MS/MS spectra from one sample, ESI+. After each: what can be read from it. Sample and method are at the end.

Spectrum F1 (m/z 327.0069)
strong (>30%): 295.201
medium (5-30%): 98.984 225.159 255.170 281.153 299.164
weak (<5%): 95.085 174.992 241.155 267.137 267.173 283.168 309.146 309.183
Ion formula probably C9H19Cl3O4P+. Eluted at 8.2 min.

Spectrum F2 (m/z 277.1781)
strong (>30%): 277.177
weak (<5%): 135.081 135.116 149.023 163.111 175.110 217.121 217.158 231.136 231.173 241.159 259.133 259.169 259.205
Losses from the precursor: H2O to 259.169, CH2O2 to 231.173, C2H6O to 231.136. Ranked ion formulas (unconfirmed): C17H25O3+ (63% of fragment height). Assuming C17H25O3+: fragments: 259.169 C17H23O2+, 231.173 C16H23O+, 217.158 C15H21O+, 149.023 C8H5O3+. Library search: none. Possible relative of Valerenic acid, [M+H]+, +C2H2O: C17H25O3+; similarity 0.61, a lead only. Eluted at 8.2 min.

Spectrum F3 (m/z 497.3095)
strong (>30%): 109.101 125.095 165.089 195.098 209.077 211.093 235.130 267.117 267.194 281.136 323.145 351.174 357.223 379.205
Ion formula probably C27H45O8+. This scan alone may not settle the call. Eluted at 8.6 min.

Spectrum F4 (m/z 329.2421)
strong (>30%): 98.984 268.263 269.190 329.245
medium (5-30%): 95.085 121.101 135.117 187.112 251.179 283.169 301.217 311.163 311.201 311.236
The ion is C17H33N2O4+. This scan alone may not settle the call. Eluted at 8.6 min.

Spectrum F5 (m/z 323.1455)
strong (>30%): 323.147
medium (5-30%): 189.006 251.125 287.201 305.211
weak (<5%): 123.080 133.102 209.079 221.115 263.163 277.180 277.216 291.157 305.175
Ion formula probably C15H24NaO6+. This scan alone may not settle the call. Eluted at 8.2 min.

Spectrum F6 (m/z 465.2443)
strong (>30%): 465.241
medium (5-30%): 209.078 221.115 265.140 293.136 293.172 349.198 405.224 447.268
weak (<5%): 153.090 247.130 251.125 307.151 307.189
Ranked ion formulas (unconfirmed): C23H38NaO8+ (86% of fragment height). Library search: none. Eluted at 7.9 min.

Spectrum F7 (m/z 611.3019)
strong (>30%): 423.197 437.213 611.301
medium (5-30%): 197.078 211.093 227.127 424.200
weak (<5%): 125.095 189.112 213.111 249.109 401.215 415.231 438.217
Ion formula probably C29H48NaO12+. Eluted at 8.2 min.

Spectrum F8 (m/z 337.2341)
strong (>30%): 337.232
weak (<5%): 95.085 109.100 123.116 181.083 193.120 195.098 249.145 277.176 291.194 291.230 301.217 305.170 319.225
Ion formula probably C18H34NaO4+. This scan alone may not settle the call. Eluted at 8.6 min.
Chance of each structure for C18H34O4 [M+Na]+: 18-hydroxy-(9,10)-epoxy-octadecanoate, O=C(O)CCCCCCCC1OC1CCCCCCCCO 0.18; 5-[5-(1-hydroxynonyl)oxolan-2-yl]pentanoic acid, CCCCCCCCC(O)C1CCC(CCCCC(=O)O)O1 0.06; other 0.76

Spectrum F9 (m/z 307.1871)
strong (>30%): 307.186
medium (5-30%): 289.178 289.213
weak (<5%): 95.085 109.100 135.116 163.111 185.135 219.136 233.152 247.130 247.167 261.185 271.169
Losses from the precursor: C2H4O2 to 247.167. Ion C16H28NaO4+, likely [M+Na]+ of C16H28O4; structure open. This scan alone may not settle the call. Eluted at 8.1 min.

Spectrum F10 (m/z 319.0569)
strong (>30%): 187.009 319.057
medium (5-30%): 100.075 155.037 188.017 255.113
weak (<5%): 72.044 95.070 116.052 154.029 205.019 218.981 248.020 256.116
Fragments: 255.113 C10H20N2NaO2S+, 188.017 C5H11NNaOS2+, 154.029 C5H9NNaOS+, 100.075 C5H10NO+. Ion C10H20N2NaO2S3+, likely [M+Na]+ of C10H20N2O2S3; structure open. Eluted at 8.2 min.
Chance of each structure for C10H20N2O2S3 [M+Na]+: CCN(CC)C(=O)SSSC(=O)N(CC)CC (in silico) 0.20; other 0.80

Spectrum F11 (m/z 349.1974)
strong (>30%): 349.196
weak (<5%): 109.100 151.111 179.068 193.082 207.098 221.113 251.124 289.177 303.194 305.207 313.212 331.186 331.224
Losses from the precursor: H2O to 331.186, CO2 to 305.207, C2H4O2 to 289.177. Assigned ions: 331.186 C18H28NaO4+, 289.177 C16H26NaO3+. Ion formula probably C18H30NaO5+. Eluted at 8.1 min.

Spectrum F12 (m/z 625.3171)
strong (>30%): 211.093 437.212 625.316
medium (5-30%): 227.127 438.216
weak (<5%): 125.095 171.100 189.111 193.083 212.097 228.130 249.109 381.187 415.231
Peaks explained: 437.212 C21H34NaO8+, 415.231 C21H35O8+, 227.127 C12H19O4+, 211.093 C9H16NaO4+. Ion formula probably C30H50NaO12+. Eluted at 8.5 min.

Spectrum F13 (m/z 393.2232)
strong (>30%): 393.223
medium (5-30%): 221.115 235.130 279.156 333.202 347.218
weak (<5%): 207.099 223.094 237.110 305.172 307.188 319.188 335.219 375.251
Losses from the precursor: CH2O2 to 347.218, C2H4O2 to 333.202. Peaks explained: 333.202 C18H30NaO4+, 235.130 C12H20NaO3+. Ion formula probably C20H34NaO6+. Eluted at 8.6 min.

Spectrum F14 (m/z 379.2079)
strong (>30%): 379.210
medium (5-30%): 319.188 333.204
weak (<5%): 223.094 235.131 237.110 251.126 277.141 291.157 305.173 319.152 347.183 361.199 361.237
Losses from the precursor: CH4O to 347.183, CH2O2 to 333.204, C2H4O2 to 319.188. Peaks explained: 319.188 C17H28NaO4+, 305.173 C18H25O4+, 223.094 C10H16NaO4+. Ion formula probably C19H32NaO6+. Eluted at 7.9 min.

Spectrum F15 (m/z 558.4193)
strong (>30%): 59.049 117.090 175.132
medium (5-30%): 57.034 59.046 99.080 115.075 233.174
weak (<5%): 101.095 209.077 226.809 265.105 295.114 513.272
Fragment formulas: 117.090 C6H13O2+, 59.049 C3H7O+. Tentatively PPG (9), CC(O)COC(C)COC(C)COC(C)COC(C)COC(C)COC(C)COC(C)COC(C)CO (C27H56O10, [M+NH4]+). Eluted at 7.8 min.
Chance of each structure for C27H56O10 [M+NH4]+: PPG (9), CC(O)COC(C)COC(C)COC(C)COC(C)COC(C)COC(C)COC(C)COC(C)CO 0.70; other 0.30

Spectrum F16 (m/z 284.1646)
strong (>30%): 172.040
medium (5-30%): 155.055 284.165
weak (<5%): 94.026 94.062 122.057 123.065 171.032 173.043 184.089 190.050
Ion formula probably C13H27NNaO2S+. Eluted at 8.4 min.

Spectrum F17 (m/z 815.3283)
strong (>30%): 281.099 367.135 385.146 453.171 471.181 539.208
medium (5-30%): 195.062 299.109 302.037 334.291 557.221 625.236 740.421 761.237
Main product ions: 367.135 C16H24NaO8+, 281.099 C12H18NaO6+. Likely CC(O)CC(=O)OC(C)CC(=O)OC(C)CC(=O)OC(C)CC(=O)OC(C)CC(=O)OC(C)CC(=O)OC(C)CC(=O)OC(C)CC(=O)OC(C)CC(=O)O (C36H56O19, [M+Na]+). Eluted at 8.6 min.
Chance of each structure for C36H56O19 [M+Na]+: CC(O)CC(=O)OC(C)CC(=O)OC(C)CC(=O)OC(C)CC(=O)OC(C)CC(=O)OC(C)CC(=O)OC(C)CC(=O)OC(C)CC(=O)OC(C)CC(=O)O 0.77; other 0.23

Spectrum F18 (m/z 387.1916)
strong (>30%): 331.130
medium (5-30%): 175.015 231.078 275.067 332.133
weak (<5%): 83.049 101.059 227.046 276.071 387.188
Losses from the precursor: C4H8 to 331.130. Ion formula probably C21H27N2O5+. This scan alone may not settle the call. Eluted at 8.4 min.

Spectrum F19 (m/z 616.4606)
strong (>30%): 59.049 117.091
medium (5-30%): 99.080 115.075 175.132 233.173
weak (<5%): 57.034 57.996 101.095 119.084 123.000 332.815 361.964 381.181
Fragment formulas: 175.132 C9H19O3+, 117.091 C6H13O2+, 59.049 C3H7O+. Likely PPG (10), CC(O)COC(C)COC(C)COC(C)COC(C)COC(C)COC(C)COC(C)COC(C)COC(C)CO (C30H62O11, [M+NH4]+). Eluted at 8.3 min.
Chance of each structure for C30H62O11 [M+NH4]+: PPG (10), CC(O)COC(C)COC(C)COC(C)COC(C)COC(C)COC(C)COC(C)COC(C)COC(C)CO 0.79; CC(O)COC(C)COC(C)COC(C)COC(C)COCC(C)OCC(C)OCC(C)OCC(C)OCC(C)O 0.06; other 0.15

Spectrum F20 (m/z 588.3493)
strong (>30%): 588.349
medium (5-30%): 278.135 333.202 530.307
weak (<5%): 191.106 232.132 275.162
Main product ions: 530.307 C28H45NNaO7+, 278.135 C13H21NNaO4+. Ion formula probably C31H51NNaO8+. Eluted at 8.6 min.

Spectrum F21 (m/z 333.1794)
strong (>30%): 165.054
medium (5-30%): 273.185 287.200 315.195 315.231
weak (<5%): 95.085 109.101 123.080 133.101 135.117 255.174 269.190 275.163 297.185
Fragments: 165.054 C9H9O3+, 109.101 C8H13+. Tentatively Isoxaben, CCC(C)(CC)c1cc(NC(=O)c2c(OC)cccc2OC)on1 (C18H24N2O4, [M+H]+). Likely class: Benzene and substituted derivatives. Eluted at 8.7 min.
Chance of each structure for C18H24N2O4 [M+H]+: Isoxaben, CCC(C)(CC)c1cc(NC(=O)c2c(OC)cccc2OC)on1 0.51; other 0.49

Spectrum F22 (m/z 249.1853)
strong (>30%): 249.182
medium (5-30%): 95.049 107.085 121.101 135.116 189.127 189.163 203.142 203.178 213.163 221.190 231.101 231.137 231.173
Losses from the precursor: CO to 221.190. By mass alone: 135.116 C10H15+, 107.085 C8H11+, 95.049 C6H7O+. No confident formula. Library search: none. Eluted at 7.9 min.

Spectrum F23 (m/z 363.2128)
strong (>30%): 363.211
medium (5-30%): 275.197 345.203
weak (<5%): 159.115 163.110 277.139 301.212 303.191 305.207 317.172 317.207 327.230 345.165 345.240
Losses from the precursor: H2O to 345.203, CH2O2 to 317.207, C2H4O2 to 303.191. Fragments: 345.203 C19H30NaO4+, 275.197 C16H28NaO2+. Ion formula probably C19H32NaO5+. Eluted at 8.1 min.

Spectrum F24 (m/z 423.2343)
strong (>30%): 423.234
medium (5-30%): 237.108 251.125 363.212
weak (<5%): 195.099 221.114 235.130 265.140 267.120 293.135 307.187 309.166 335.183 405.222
Assigned ions: 363.212 C19H32NaO5+, 307.187 C16H28NaO4+, 293.135 C14H22NaO5+, 251.125 C12H20NaO4+, 237.108 C11H18NaO4+, 195.099 C9H16NaO3+. Ion formula probably C21H36NaO7+. Eluted at 8.1 min.
Chance of each structure for C21H36O7 [M+Na]+: COC(=O)CCCCCCC1C(OC(C)=O)CC(OC2CCCCO2)C1CO 0.14; CCC1OC(=O)C(C)C(=O)C(C)C(OC)C(C)CC(C)C(=O)CC(O)C1(C)O 0.10; other 0.76

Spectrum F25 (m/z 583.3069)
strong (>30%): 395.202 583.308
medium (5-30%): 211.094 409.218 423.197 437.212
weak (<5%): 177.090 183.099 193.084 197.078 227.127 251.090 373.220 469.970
Peaks explained: 423.197 C20H32NaO8+, 409.218 C20H34NaO7+, 395.202 C19H32NaO7+. Ion formula probably C28H48NaO11+. Eluted at 8.1 min.

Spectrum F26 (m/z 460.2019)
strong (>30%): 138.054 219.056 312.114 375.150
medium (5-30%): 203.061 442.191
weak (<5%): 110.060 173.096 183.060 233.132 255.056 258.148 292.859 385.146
Losses from the precursor: H2O to 442.191. By mass alone: 138.054 C7H8NO2+. No confident formula. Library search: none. Eluted at 8.3 min.

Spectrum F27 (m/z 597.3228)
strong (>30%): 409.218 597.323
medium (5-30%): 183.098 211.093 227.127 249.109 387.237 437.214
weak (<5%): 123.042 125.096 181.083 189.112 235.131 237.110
Peaks explained: 437.214 C21H34NaO8+, 409.218 C20H34NaO7+. Ion formula probably C29H50NaO11+. Eluted at 8.4 min.

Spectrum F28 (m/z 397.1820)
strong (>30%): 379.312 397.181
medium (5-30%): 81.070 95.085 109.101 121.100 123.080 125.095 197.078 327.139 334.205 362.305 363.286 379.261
The ion is C18H30NaO8+. This scan alone may not settle the call. Eluted at 8.6 min.

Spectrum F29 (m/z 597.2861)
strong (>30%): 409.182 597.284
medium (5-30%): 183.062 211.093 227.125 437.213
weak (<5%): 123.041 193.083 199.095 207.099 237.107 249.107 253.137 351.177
Peaks explained: 437.213 C21H34NaO8+, 409.182 C19H30NaO8+, 211.093 C9H16NaO4+, 183.062 C7H12NaO4+. Ion formula probably C28H46NaO12+. Eluted at 8.0 min.

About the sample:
Source given for the study: environmental samples
Mass spectrometer: LTQ Orbitrap Elite
Study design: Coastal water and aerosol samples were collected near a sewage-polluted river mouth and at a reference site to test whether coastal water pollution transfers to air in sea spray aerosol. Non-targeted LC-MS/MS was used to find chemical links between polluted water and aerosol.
Material: sea spray aerosol on filter
Dataset: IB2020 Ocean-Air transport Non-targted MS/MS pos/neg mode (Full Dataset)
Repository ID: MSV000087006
